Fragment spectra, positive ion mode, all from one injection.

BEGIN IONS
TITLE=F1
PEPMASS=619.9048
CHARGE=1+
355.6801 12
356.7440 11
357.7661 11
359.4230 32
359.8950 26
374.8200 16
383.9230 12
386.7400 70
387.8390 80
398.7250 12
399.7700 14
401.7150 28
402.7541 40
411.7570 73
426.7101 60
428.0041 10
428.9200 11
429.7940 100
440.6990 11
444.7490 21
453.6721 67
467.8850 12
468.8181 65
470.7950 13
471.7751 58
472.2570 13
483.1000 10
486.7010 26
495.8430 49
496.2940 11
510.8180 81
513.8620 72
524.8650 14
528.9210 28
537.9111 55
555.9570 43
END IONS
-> Likely inorganic or metal-containing ion. RT 2913 s.

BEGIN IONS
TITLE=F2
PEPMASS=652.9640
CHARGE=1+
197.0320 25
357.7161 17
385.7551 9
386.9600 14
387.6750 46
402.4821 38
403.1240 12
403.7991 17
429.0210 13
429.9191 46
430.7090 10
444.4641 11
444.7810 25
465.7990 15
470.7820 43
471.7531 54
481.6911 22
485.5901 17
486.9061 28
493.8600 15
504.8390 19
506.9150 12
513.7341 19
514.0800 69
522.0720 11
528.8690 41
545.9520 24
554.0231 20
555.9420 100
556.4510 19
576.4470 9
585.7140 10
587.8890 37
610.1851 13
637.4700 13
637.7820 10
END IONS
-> Likely inorganic or metal-containing ion. RT 2913 s.

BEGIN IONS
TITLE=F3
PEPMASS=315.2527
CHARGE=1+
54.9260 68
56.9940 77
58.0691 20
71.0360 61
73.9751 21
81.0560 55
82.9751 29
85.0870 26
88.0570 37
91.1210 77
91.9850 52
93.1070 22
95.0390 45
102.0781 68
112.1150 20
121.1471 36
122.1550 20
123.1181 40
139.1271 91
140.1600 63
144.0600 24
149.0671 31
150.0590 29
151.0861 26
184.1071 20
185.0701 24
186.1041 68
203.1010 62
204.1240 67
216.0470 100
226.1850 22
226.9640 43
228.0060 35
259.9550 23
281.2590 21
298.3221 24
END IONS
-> Tentative composition C18H35O4+. A better scan would help confirm this. Much of the strong signal is not assigned to this ion. RT 2914 s.

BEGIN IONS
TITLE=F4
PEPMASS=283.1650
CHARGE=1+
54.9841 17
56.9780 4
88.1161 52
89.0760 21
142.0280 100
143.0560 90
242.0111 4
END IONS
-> Tentative composition C14H23N2O4+. A better scan would help confirm this. Much of the strong signal is not assigned to this ion. RT 2914 s.

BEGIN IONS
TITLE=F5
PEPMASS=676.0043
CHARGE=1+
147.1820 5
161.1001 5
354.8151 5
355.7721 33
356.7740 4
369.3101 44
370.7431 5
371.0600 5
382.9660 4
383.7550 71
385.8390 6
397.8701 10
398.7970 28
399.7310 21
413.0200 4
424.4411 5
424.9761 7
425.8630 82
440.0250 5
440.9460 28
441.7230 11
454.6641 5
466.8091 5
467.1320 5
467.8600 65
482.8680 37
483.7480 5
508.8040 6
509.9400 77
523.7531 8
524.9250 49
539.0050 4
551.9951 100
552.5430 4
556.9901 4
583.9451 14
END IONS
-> Likely inorganic or metal-containing ion. RT 2914 s.

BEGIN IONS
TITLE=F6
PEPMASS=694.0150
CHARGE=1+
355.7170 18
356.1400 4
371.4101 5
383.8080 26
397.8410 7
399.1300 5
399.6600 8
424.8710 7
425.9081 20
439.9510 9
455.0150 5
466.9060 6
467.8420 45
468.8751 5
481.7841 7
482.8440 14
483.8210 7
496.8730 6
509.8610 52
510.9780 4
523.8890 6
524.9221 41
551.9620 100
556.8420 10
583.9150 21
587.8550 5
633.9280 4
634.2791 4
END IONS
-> Likely inorganic or metal-containing ion. RT 2914 s.

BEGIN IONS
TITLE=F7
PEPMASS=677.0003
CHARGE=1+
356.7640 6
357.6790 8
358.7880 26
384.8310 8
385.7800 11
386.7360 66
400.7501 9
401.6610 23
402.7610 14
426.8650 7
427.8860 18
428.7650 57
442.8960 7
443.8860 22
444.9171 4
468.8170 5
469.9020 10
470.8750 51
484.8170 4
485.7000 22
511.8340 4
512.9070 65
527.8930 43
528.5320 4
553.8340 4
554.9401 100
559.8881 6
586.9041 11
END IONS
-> Likely inorganic or metal-containing ion. RT 2914 s.

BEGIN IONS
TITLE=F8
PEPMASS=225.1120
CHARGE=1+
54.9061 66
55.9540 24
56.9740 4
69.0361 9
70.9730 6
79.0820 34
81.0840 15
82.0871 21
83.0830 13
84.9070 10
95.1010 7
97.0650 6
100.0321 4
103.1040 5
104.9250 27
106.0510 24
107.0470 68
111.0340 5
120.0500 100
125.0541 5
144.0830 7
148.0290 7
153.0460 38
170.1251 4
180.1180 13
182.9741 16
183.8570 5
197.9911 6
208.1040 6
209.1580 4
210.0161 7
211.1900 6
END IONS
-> The ion is C12H17O4+. A better scan would help confirm this. Much of the strong signal is not assigned to this ion. RT 2914 s.

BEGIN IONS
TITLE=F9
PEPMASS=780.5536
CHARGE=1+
86.0551 22
146.8780 54
184.0580 93 C6H11NNaO4+
327.9250 5
568.2520 4
575.6360 35
597.5460 100
679.5610 13
721.5551 59
END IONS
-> Likely the lipid PC 34:2 (C42H80NO8P, [M+Na]+). Another ion of the same compound would help confirm this. RT 2914 s.

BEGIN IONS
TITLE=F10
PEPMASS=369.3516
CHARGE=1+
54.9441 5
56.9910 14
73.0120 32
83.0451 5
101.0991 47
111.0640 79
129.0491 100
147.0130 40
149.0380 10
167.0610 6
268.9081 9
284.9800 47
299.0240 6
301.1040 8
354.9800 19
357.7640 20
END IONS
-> Tentative composition C27H45+. May be an in-source fragment. Much of the strong signal is not assigned to this ion. RT 2914 s.

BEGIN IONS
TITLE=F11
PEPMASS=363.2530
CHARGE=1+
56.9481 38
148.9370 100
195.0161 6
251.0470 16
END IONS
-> Tentative composition C22H35O4+. Much of the strong signal is not assigned to this ion. RT 2914 s.

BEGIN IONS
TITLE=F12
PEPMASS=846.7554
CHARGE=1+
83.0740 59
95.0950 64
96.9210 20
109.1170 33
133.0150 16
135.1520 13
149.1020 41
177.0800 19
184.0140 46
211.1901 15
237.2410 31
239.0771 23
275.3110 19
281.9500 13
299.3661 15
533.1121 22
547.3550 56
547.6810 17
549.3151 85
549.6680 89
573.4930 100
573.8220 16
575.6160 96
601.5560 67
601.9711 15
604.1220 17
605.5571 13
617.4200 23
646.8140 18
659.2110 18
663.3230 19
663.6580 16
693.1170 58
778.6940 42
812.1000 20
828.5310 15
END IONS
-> Tentative composition C53H100NO6+. RT 2914 s.

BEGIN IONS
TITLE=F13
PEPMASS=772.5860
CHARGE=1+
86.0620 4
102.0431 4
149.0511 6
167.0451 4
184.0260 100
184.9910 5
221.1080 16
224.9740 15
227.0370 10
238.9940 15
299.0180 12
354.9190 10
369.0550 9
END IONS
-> Tentative composition C43H83NO8P+. A better scan would help confirm this. Much of the strong signal is not assigned to this ion. RT 2914 s.

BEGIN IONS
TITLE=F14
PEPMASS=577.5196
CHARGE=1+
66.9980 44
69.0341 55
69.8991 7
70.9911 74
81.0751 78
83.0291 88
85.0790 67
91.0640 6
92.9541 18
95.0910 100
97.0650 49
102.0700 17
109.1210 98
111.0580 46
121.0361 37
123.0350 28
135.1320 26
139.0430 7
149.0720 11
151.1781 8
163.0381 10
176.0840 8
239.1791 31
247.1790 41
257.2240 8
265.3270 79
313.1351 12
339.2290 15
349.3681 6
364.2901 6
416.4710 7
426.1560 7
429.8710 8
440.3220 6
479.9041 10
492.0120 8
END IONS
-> Tentative composition C37H69O4+. A better scan would help confirm this. RT 2915 s.

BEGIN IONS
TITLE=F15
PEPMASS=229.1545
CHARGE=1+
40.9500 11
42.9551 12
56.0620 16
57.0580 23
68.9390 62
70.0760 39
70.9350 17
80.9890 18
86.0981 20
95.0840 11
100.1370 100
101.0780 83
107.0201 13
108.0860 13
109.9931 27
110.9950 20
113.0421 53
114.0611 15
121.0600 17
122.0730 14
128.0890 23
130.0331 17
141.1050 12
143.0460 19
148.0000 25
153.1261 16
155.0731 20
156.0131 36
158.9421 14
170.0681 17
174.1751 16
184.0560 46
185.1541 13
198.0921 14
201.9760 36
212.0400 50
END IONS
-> Tentative composition C11H21N2O3+. A better scan would help confirm this. Much of the strong signal is not assigned to this ion. RT 2915 s.

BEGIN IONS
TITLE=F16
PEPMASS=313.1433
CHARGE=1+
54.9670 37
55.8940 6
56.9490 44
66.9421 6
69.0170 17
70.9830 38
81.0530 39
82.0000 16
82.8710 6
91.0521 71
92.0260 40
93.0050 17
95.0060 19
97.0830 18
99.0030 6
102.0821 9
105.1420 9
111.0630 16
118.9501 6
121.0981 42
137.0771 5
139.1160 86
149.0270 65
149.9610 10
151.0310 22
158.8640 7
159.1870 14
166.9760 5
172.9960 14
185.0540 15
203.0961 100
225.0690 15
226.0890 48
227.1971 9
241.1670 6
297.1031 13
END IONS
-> Tentative composition C19H21O4+. Much of the strong signal is not assigned to this ion. RT 2915 s.

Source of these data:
Organism or sample type: Homo sapiens
Instrument: Orbitrap Eclipse
Material: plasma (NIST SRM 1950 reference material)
Method: MS/MS in quadrupole linear ion trap
Study: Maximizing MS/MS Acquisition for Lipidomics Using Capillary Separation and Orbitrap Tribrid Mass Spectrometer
Keywords: lipidomics, nanoLC, tribrid instrument
Accession: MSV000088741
